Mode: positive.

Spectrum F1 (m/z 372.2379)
71.087;8 C5H11+
73.066;7 C4H9O+
86.061;8
88.040;9
89.061;6 C4H9O2+
100.113;9
101.061;7 C5H9O2+
105.071;83 C8H9+
106.074;9
109.065;6 C7H9O+
115.076;7 C6H11O2+
117.055;93 C5H9O3+
121.102;7 C9H13+
143.071;13
145.050;7 C6H9O4+
145.101;7 C11H13+
147.081;62 C10H11O+
148.084;7
159.117;6 C12H15+
165.091;26 C10H13O2+
213.165;6 C16H21+ loss of C3H13NO6
227.143;7 C16H19O+ loss of C3H15NO5
245.154;13 C16H21O2+ loss of C3H13NO4
319.242;6
337.253;7
353.247;7
355.263;100
356.267;14
Tentative composition C19H34NO6+. Estimated probability 0.56. Observed at 10.6 min.

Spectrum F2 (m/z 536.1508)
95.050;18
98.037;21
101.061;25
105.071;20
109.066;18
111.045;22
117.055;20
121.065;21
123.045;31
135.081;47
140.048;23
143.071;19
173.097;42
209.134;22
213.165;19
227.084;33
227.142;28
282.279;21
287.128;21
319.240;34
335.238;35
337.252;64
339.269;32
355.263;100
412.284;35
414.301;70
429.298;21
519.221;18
By mass alone: 135.081 C9H11O+, 123.045 C7H7O2+, 121.065 C8H9O+, 117.055 C5H9O3+, 111.045 C6H7O2+, 109.066 C7H9O+, 105.071 C8H9+, 101.061 C5H9O2+. Observed at 10.6 min.

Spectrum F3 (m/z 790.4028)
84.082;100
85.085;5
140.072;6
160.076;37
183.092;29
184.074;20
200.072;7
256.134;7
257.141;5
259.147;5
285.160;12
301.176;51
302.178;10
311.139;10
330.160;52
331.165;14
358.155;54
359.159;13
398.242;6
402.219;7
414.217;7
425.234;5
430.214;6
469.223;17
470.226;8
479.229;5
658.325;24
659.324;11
By mass alone: 140.072 C7H10NO2+, 84.082 C5H10N+. Observed at 10.7 min.

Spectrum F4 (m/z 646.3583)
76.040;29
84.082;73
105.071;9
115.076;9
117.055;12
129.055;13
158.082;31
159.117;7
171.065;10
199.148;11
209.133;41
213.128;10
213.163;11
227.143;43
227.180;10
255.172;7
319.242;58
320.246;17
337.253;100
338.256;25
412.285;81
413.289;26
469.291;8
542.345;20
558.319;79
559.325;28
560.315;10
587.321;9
By mass alone: 159.117 C12H15+, 158.082 C7H12NO3+, 129.055 C6H9O3+, 117.055 C5H9O3+, 115.076 C6H11O2+, 105.071 C8H9+, 84.082 C5H10N+. Observed at 10.9 min.

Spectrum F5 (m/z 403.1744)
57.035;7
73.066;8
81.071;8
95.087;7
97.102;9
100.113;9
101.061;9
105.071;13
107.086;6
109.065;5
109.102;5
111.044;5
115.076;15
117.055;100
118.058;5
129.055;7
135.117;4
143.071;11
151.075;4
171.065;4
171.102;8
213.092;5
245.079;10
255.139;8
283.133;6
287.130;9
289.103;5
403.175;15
Candidate ion formulas, none certain: C22H27O7+ (score 0.80, explains 82%). The first would be C22H26O7 as [M+H]+. Under C22H27O7+: fragments: 287.130 C17H19O4+, 283.133 C18H19O3+, 255.139 C17H19O2+, 213.092 C14H13O2+, 171.102 C9H15O3+, 171.065 C8H11O4+, 151.075 C9H11O2+, 135.117 C10H15+, 129.055 C6H9O3+, 117.055 C5H9O3+, 115.076 C6H11O2+, 111.044 C6H7O2+, 109.102 C8H13+, 109.065 C7H9O+, 107.086 C8H11+, 105.071 C8H9+, 101.061 C5H9O2+, 97.102 C7H13+, 95.087 C7H11+, 81.071 C6H9+, 73.066 C4H9O+, 57.035 C3H5O+. Observed at 10.9 min.

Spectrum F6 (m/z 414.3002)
69.071;19 C5H9+
73.066;89 C4H9O+
76.040;30 C2H6NO2+
81.071;21 C6H9+
89.061;18
91.055;92 C7H7+
95.086;18 C7H11+
100.113;23 C6H14N+
101.061;41 C5H9O2+
105.034;18 C7H5O+
105.071;54 C8H9+
107.050;84 C7H7O+
107.086;19 C8H11+
115.076;22 C6H11O2+
117.055;95 C5H9O3+
135.044;100 C8H7O2+
143.070;32
158.081;16 C7H12NO3+
179.107;19 C11H15O2+
185.133;20 C14H17+
207.102;21 C12H15O3+
213.128;37 C15H17O+
215.180;17 C16H23+ loss of C10H17NO3
235.096;55
241.123;17 C16H17O2+ loss of C10H23NO
339.268;29 C24H35O+ loss of C2H5NO2
355.263;30 C24H35O2+ loss of C2H5NO
414.301;25 C26H40NO3+ (precursor)
Tentative composition C26H40NO3+. May be an in-source fragment. Estimated probability 0.89. Observed at 10.9 min.

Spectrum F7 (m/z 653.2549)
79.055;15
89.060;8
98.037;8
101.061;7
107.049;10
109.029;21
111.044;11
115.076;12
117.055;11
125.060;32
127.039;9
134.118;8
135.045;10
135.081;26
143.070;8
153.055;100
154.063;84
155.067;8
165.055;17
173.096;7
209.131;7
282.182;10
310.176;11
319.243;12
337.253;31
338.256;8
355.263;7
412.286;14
By mass alone: 135.081 C9H11O+, 134.118 C6H16NO2+, 127.039 C6H7O3+, 125.060 C7H9O2+, 117.055 C5H9O3+, 115.076 C6H11O2+, 111.044 C6H7O2+, 109.029 C6H5O2+, 107.049 C7H7O+, 101.061 C5H9O2+, 89.060 C4H9O2+, 79.055 C6H7+. Candidate ion formulas, none certain: C30H41N2O14+ (score 0.13, explains 96%). Observed at 11.0 min.

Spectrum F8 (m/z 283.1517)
57.071;10 C4H9+
69.071;20 C5H9+
71.087;17 C5H11+
73.066;15 C4H9O+
81.071;17 C6H9+
83.050;11 C5H7O+
83.086;12 C6H11+
87.045;11 C4H7O2+ loss of C9H17NaO3
89.060;21 C4H9O2+ loss of C9H15NaO3
95.086;18 C7H11+ loss of C6H13NaO5
101.061;22 C5H9O2+ loss of C8H15NaO3
105.070;15 C8H9+ loss of C5H15NaO5
107.086;10 C8H11+ loss of C5H13NaO5
109.065;10 C7H9O+ loss of C6H15NaO4
109.102;12 C8H13+ loss of C5H11NaO5
115.039;12 C5H7O3+ loss of C8H17NaO2
115.076;29 C6H11O2+ loss of C7H13NaO3
117.055;10 C5H9O3+ loss of C8H15NaO2
121.029;11 C7H5O2+ loss of C6H19NaO3
121.102;16 C9H13+ loss of C4H11NaO5
123.081;14 C8H11O+ loss of C5H13NaO4
135.081;11 C9H11O+ loss of C4H13NaO4
141.091;13 C8H13O2+ loss of C5H11NaO3
151.076;12 C9H11O2+ loss of C4H13NaO3
155.070;21 C8H11O3+ loss of C5H13NaO2
193.086;12
197.081;10
283.152;100 C13H24NaO5+ (precursor)
Tentative composition C13H24NaO5+. Another ion of the same compound would help confirm this. Estimated probability 0.81. Observed at 11.0 min.

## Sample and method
Sample origin: Fusarium fujikuroi
Instrument: Q Exactive
Study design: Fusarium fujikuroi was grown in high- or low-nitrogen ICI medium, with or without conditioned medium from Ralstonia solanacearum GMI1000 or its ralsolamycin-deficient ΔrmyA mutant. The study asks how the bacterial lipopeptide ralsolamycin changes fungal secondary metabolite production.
Treatment: unconditioned medium control
Medium: high-nitrogen ICI medium (60 mM NH4NO3)
Material: culture extract
Dataset: Fusarium
Keywords: Co-Culture 10% ICI 100% ICI
